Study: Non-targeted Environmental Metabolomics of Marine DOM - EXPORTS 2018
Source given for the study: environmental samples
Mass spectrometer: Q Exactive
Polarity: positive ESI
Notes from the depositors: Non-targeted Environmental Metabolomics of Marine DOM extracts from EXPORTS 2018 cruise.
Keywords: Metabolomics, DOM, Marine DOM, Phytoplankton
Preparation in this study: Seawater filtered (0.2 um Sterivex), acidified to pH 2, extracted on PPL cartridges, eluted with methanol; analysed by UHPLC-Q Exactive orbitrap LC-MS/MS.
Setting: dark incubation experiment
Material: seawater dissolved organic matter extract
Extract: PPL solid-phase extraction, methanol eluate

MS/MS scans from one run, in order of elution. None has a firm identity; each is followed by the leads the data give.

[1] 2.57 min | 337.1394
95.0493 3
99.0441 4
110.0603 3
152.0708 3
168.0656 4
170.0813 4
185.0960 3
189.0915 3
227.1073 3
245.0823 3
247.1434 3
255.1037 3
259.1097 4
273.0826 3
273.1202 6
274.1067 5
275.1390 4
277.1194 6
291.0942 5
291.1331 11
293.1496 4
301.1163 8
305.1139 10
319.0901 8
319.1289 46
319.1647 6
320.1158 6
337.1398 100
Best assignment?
Likely formula C16H20N2O6 ([M+H]+, ion C16H21N2O6+).
Peak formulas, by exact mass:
- 95.0493: C6H7O+
- 99.0441: C5H7O2+
- 110.0603: C6H8NO+
- 152.0708: C8H10NO2+ loss of C8H11NO4
- 168.0656: C8H10NO3+ loss of C8H11NO3
- 170.0813: C8H12NO3+ loss of C8H9NO3
- 185.0960: C13H13O+ loss of C3H8N2O5
- 189.0915: C12H13O2+ loss of C4H8N2O4
- 227.1073: C15H15O2+ loss of CH6N2O4
- 247.1434: C14H19N2O2+ loss of C2H2O4
- 273.1202: C12H19NO6+•
- 274.1067: C15H16NO4+ loss of CH5NO2
- 275.1390: C15H19N2O3+ loss of CH2O3
- 277.1194: C14H17N2O4+ loss of C2H4O2
- 293.1496: C15H21N2O4+ loss of CO2
- 305.1139: C15H17N2O5+ loss of CH4O
- 319.1289: C16H19N2O5+ loss of H2O
- 337.1398: precursor

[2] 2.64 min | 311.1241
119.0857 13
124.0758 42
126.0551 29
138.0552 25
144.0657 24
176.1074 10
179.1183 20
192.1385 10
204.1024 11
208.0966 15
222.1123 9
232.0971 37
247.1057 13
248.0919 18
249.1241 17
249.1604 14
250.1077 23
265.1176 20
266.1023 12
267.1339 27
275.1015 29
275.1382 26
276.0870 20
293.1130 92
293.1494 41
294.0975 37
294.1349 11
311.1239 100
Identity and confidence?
Likely formula C14H18N2O6 ([M+H]+, ion C14H19N2O6+).
Peak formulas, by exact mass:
- 119.0857: C9H11+ loss of C5H8N2O6
- 124.0758: C7H10NO+ loss of C7H9NO5
- 126.0551: C6H8NO2+ loss of C8H11NO4
- 138.0552: C7H8NO2+ loss of C7H11NO4
- 144.0657: C6H10NO3+ loss of C8H9NO3
- 176.1074: C11H14NO+ loss of C3H5NO5
- 179.1183: C10H15N2O+ loss of C4H4O5
- 192.1385: C12H18NO+ loss of C2HNO5
- 204.1024: C12H14NO2+ loss of C2H5NO4
- 208.0966: C11H14NO3+ loss of C3H5NO3
- 222.1123: C12H16NO3+ loss of C2H3NO3
- 232.0971: C13H14NO3+ loss of CH5NO3
- 248.0919: C13H14NO4+ loss of CH5NO2
- 249.1241: C13H17N2O3+ loss of CH2O3
- 250.1077: C13H16NO4+ loss of CH3NO2
- 265.1176: C13H17N2O4+ loss of CH2O2
- 266.1023: C13H16NO5+ loss of CH3NO
- 267.1339: C13H19N2O4+ loss of CO2
- 276.0870: C14H14NO5+ loss of H2O + NH3
- 293.1130: C14H17N2O5+ loss of H2O
- 294.0975: C14H16NO6+ loss of NH3
- 311.1239: precursor

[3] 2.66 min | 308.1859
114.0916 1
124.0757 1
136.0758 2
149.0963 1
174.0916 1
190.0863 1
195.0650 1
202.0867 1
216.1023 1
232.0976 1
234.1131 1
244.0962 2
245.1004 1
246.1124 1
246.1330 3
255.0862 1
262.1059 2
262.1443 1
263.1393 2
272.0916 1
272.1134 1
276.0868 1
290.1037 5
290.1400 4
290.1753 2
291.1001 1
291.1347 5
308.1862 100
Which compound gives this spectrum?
Tentative composition C17H26NO4+.

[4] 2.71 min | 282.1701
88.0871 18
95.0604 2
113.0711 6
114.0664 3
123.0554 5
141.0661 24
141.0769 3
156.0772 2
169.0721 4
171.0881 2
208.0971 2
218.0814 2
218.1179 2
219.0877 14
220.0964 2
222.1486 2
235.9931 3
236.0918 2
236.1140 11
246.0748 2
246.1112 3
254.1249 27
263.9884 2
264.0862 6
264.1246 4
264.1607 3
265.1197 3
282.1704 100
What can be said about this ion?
Tentative composition C15H24NO4+. A better scan would help confirm this.

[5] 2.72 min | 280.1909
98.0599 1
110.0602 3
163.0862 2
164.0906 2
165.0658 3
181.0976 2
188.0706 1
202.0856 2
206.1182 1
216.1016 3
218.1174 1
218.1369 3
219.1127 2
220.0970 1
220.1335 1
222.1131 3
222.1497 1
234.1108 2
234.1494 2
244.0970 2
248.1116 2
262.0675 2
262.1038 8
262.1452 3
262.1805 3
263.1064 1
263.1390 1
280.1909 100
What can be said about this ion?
Tentative composition C16H26NO3+. A better scan would help confirm this.

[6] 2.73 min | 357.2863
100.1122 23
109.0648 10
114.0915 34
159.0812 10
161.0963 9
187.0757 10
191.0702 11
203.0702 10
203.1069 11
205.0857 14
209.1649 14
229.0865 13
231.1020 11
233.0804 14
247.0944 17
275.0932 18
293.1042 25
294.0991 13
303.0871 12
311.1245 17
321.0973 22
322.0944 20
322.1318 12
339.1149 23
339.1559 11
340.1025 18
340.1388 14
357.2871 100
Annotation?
The ion is C18H37N4O3+. A better scan would help confirm this. Some main peaks are unassigned, so the spectrum may be mixed.

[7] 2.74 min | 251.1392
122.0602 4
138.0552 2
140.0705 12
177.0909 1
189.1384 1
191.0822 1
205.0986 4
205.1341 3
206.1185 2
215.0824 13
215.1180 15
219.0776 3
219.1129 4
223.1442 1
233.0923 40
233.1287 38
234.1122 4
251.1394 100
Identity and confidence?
Likely formula C13H18N2O3 ([M+H]+, ion C13H19N2O3+).
Peak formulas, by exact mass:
- 122.0602: C7H8NO+ loss of C6H11NO2
- 138.0552: C7H8NO2+ loss of C6H11NO
- 140.0705: C7H10NO2+ loss of C6H9NO
- 205.1341: C12H17N2O+ loss of CH2O2
- 206.1185: C12H16NO2+ loss of CH3NO
- 215.1180: C13H15N2O+ loss of 2 H2O
- 219.1129: C12H15N2O2+ loss of CH4O
- 233.1287: C13H17N2O2+ loss of H2O
- 234.1122: C13H16NO3+ loss of NH3
- 251.1394: precursor

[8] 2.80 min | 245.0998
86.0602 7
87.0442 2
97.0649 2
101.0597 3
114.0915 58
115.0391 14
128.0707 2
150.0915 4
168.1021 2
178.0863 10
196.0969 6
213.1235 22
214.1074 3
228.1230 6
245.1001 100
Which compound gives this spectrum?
The ion is C9H18NaO6+. Another ion of the same compound would help confirm this.

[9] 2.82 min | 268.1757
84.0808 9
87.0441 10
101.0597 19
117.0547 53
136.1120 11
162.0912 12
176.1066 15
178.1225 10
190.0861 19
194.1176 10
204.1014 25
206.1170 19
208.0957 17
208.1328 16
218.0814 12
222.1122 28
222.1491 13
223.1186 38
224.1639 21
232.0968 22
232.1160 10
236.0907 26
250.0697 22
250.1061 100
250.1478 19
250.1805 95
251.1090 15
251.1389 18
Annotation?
The ion is C11H26NO6+. A better scan would help confirm this.

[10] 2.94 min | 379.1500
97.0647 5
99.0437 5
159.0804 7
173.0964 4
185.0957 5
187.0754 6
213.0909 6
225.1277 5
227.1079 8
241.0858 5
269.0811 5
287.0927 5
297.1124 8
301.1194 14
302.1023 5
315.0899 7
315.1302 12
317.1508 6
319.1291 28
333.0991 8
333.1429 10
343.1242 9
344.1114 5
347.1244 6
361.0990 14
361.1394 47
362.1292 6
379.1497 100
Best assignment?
The ion is C18H23N2O7+. A better scan would help confirm this.
Peak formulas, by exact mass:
- 97.0647: C6H9O+
- 99.0437: C5H7O2+
- 159.0804: C11H11O+
- 173.0964: C12H13O+
- 185.0957: C13H13O+ loss of C5H10N2O6
- 187.0754: C12H11O2+ loss of C6H12N2O5
- 213.0909: C14H13O2+ loss of C4H10N2O5
- 225.1277: C16H17O+ loss of C2H6N2O6
- 241.0858: C15H13O3+ loss of C3H10N2O4
- 269.0811: C16H13O4+ loss of C2H10N2O3
- 301.1194: C16H17N2O4+ loss of C2H6O3
- 302.1023: C16H16NO5+ loss of C2H7NO2
- 317.1508: C17H21N2O4+ loss of CH2O3
- 319.1291: C16H19N2O5+ loss of C2H4O2
- 347.1244: C17H19N2O6+ loss of CH4O
- 361.1394: C18H21N2O6+ loss of H2O
- 379.1497: precursor

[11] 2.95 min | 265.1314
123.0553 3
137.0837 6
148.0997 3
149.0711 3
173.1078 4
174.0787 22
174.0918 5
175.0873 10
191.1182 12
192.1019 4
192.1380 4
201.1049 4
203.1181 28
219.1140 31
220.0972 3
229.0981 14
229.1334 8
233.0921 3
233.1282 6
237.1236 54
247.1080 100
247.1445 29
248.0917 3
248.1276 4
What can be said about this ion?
The ion is C12H22KN2O2+. Another ion of the same compound would help confirm this.

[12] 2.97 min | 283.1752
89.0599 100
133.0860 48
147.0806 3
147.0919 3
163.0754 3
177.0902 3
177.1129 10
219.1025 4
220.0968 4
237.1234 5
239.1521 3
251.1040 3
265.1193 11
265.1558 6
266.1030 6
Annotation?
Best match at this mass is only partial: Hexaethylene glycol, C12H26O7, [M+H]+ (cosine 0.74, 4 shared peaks). Ranked ion formulas (unconfirmed): C12H27O7+, score 0.64. The first would be C12H26O7 as [M+H]+. Assuming C12H27O7+: assigned ions: 177.1129 C8H17O4+, 133.0860 C6H13O3+, 89.0599 C4H9O2+.

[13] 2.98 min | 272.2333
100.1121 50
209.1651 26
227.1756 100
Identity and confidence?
Ranked ion formulas (unconfirmed): C14H30N3O2+, score 0.84. The first would be C14H29N3O2 as [M+H]+. Assuming C14H30N3O2+: main product ions: 227.1756 C12H23N2O2+, 209.1651 C12H21N2O+, 100.1121 C6H14N+. Mass differences fit C2H7N to 227.1756.

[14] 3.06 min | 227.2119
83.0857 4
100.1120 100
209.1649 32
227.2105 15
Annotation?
Likely formula C13H26N2O ([M+H]+, ion C13H27N2O+).
Peak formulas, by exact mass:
- 83.0857: C6H11+ loss of C7H16N2O
- 100.1120: C6H14N+ loss of C7H13NO
- 227.2105: precursor

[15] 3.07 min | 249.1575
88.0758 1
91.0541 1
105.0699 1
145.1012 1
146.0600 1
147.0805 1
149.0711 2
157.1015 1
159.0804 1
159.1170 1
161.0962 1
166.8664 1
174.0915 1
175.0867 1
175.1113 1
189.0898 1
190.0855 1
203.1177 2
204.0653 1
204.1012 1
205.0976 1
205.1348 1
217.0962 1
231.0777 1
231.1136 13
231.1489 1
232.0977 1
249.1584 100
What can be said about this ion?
The ion is C12H22N2NaO2+. Another ion of the same compound would help confirm this.

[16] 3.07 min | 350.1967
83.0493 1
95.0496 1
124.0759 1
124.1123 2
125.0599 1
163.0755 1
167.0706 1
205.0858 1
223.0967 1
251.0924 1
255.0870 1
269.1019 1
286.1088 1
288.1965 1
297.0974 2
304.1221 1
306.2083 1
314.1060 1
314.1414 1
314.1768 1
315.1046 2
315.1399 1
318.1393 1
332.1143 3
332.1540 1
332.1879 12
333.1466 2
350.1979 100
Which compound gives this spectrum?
Tentative composition C19H28NO5+.

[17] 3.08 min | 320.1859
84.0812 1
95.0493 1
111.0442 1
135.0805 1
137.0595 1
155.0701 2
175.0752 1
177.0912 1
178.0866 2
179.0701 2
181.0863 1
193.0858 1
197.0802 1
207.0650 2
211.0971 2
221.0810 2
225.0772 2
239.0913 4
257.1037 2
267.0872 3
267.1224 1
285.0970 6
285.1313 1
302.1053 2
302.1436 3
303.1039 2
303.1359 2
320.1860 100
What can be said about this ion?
Tentative composition C18H26NO4+. A better scan would help confirm this.
Peak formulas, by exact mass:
- 84.0812: C5H10N+
- 95.0493: C6H7O+
- 111.0442: C6H7O2+
- 135.0805: C9H11O+ loss of C9H15NO3
- 137.0595: C8H9O2+ loss of C10H17NO2
- 155.0701: C8H11O3+ loss of C10H15NO
- 175.0752: C11H11O2+ loss of C7H15NO2
- 177.0912: C11H13O2+ loss of C7H13NO2
- 178.0866: C10H12NO2+ loss of C8H14O2
- 179.0701: C10H11O3+ loss of C8H15NO
- 181.0863: C10H13O3+ loss of C8H13NO
- 193.0858: C11H13O3+ loss of C7H13NO
- 197.0802: C10H13O4+ loss of C8H13N
- 207.0650: C11H11O4+ loss of C7H15N
- 211.0971: C11H15O4+ loss of C7H11N
- 221.0810: C12H13O4+ loss of C6H13N
- 320.1860: precursor

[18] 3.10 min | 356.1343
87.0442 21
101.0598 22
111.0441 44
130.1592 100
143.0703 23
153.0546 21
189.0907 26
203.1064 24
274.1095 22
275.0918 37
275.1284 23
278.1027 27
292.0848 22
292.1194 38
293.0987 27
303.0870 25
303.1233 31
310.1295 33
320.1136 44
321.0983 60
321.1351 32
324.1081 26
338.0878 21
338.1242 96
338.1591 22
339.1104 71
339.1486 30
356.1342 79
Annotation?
Tentative composition C16H22NO8+.
Peak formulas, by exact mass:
- 87.0442: C4H7O2+
- 101.0598: C5H9O2+
- 111.0441: C6H7O2+
- 143.0703: C7H11O3+
- 153.0546: C8H9O3+
- 189.0907: C12H13O2+ loss of C4H9NO6
- 203.1064: C13H15O2+ loss of C3H7NO6
- 275.0918: C15H15O5+ loss of CH7NO3
- 278.1027: C14H16NO5+ loss of C2H6O3
- 303.0870: C16H15O6+ loss of 2 H2O + NH3
- 310.1295: C15H20NO6+ loss of CH2O2
- 320.1136: C16H18NO6+ loss of 2 H2O
- 324.1081: C15H18NO7+ loss of CH4O
- 338.1242: C16H20NO7+ loss of H2O
- 356.1342: precursor

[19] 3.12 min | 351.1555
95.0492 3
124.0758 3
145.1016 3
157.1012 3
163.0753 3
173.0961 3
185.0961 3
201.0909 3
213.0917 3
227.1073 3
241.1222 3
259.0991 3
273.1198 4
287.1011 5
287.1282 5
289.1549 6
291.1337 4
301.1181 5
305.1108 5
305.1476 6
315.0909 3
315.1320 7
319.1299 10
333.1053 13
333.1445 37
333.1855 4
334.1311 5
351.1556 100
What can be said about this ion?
Tentative composition C17H23N2O6+.
Peak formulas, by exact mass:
- 95.0492: C6H7O+
- 124.0758: C7H10NO+
- 145.1016: C11H13+
- 157.1012: C12H13+ loss of C5H10N2O6
- 163.0753: C10H11O2+ loss of C7H12N2O4
- 173.0961: C12H13O+ loss of C5H10N2O5
- 185.0961: C13H13O+ loss of C4H10N2O5
- 201.0909: C13H13O2+ loss of C4H10N2O4
- 213.0917: C14H13O2+ loss of C3H10N2O4
- 227.1073: C15H15O2+ loss of C2H8N2O4
- 241.1222: C16H17O2+ loss of CH6N2O4
- 289.1549: C16H21N2O3+ loss of CH2O3
- 291.1337: C15H19N2O4+ loss of C2H4O2
- 301.1181: C16H17N2O4+ loss of CH6O2
- 319.1299: C16H19N2O5+ loss of CH4O
- 333.1445: C17H21N2O5+ loss of H2O
- 351.1556: precursor
